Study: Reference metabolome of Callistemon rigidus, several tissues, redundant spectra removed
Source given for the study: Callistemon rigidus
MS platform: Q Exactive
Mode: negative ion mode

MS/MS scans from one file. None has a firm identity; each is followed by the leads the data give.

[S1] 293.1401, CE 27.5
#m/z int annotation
293.1397 1000 precursor
249.1495 51 C15H21O3- (loss of CO2)
223.0976 222 C12H15O4- (loss of C4H6O)
193.1599 96 C13H21O- (loss of C3O4)
181.0872 159 C10H13O3- (loss of C6H8O2)
179.1079 191 C11H15O2- (loss of C5H6O3)
138.0324 47 C7H6O3-•
137.0976 57 C9H13O- (loss of C7H8O4)
136.0896 60 C9H12O-•
125.0609 84 C7H9O2- (loss of C9H12O3)
123.0818 181 C8H11O- (loss of C8H10O4)
111.0453 125 C6H7O2- (loss of C10H14O3)
109.0661 115 C7H9O- (loss of C9H12O4)
85.0660 75 C5H9O-
Annotation: Ion formula probably C16H21O5-.

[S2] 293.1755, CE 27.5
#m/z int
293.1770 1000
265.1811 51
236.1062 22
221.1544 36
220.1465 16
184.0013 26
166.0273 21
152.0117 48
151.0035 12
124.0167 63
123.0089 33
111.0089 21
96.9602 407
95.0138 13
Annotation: [M-H]- of C17H26O4: Embelin, CCCCCCCCCCCC1=C(O)C(=O)C=C(O)C1=O, or an isomer much like it.

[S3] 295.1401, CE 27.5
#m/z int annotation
277.1122 13
235.1187 30
221.0812 18
215.0922 19
207.1047 30
163.0400 25
131.0716 22
125.0252 16
121.0299 20
101.0245 25
96.9599 83
71.0138 22
59.0138 1000 C2H3O2-
50.0184 17
Annotation: Likely formula C10H20O6 ([M+CH3COO]-, ion C12H23O8-).
